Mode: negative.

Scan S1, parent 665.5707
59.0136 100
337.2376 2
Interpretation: Best ion formula, uncertain: C41H77O6-. RT 12.4 min. CE 20.

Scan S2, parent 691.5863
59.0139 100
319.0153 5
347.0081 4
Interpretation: Best ion formula, uncertain: C43H79O6-. RT 12.4 min. CE 20.

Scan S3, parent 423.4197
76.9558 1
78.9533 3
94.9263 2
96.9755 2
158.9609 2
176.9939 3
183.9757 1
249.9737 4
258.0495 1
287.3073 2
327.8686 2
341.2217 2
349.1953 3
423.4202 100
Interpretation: Best ion formula, uncertain: C28H55O2-. RT 12.4 min. CE 20.

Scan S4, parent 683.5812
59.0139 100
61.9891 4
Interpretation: Best ion formula, uncertain: C41H79O7-. Another ion of the same compound would help confirm this. RT 12.4 min. CE 20.

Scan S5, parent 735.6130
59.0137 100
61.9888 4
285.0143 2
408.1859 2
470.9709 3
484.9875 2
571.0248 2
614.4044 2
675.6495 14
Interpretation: Fragments with one fitting formula: 59.0137 C2H3O2-. Ranked ion formulas (unconfirmed): C45H83O7- 0.48. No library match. RT 12.4 min. CE 20.

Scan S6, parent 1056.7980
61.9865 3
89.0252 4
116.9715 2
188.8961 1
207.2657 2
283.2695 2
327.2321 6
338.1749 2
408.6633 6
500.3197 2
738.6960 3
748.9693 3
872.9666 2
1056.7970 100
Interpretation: Best ion formula, uncertain: C63H111NO9P-. RT 12.5 min. CE 20.

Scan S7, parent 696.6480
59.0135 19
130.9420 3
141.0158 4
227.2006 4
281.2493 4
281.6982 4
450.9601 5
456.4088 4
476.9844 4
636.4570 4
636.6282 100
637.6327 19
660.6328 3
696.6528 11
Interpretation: Mass differences fit C2H4O2 to 636.6282. Probably Cer 41:0;O2, C41H83NO3, as [M+CH3COO]-. RT 12.5 min. CE 20.

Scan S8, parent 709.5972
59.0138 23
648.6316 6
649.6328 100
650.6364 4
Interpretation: Best ion formula, uncertain: C43H81O7-. A better scan would help confirm this. Some main peaks are unassigned, so the spectrum may be mixed. The spectrum may be mixed. RT 12.5 min. CE 20.

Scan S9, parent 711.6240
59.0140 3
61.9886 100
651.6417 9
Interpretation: Ranked ion formulas (unconfirmed): C42H83N2O6- 0.79. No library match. RT 12.5 min. CE 20.

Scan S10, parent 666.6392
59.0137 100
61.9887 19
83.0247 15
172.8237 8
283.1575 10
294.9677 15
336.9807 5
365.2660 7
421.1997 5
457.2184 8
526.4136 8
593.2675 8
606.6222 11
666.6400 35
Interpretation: Best ion formula, uncertain: C42H84NO4-. RT 12.5 min. CE 20.

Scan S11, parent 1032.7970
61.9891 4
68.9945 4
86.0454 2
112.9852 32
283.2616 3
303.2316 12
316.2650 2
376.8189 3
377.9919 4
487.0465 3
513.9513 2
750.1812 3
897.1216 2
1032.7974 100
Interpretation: Best ion formula, uncertain: C61H111NO9P-. RT 12.5 min. CE 20.

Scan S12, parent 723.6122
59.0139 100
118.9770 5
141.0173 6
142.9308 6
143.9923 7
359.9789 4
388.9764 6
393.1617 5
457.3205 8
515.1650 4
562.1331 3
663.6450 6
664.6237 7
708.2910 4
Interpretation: Best ion formula, uncertain: C44H83O7-. RT 12.6 min. CE 20.

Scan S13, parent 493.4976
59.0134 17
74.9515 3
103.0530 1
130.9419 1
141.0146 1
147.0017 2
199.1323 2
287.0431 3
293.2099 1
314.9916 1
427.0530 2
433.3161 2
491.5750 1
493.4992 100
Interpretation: Best ion formula, uncertain: C33H65O2-. RT 12.7 min. CE 20.

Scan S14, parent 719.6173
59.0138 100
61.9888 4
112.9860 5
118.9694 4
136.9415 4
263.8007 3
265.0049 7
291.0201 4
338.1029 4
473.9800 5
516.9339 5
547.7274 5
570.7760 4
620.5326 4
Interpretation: Best ion formula, uncertain: C45H83O6-. RT 12.7 min. CE 20.

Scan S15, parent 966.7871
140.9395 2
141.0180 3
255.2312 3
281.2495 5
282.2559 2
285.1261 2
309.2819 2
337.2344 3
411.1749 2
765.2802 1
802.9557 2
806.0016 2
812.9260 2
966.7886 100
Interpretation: Best ion formula, uncertain: C57H109NO8P-. RT 12.7 min. CE 20.

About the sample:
Study organism: Mesocricetus auratus
Acquired on: Agilent 6545 QTOF
Run details: material: Brain; chromatography: Reversed phase; Agilent InfinityLab Poroshell 120 EC-C18 (100 x 3mm,2.7um)
Study: Advanced Lipidomics Using UHPLC-ESI-QTOF-MS/MS Reveals Novel Lipids in Hibernating Syrian Hamsters
Accession: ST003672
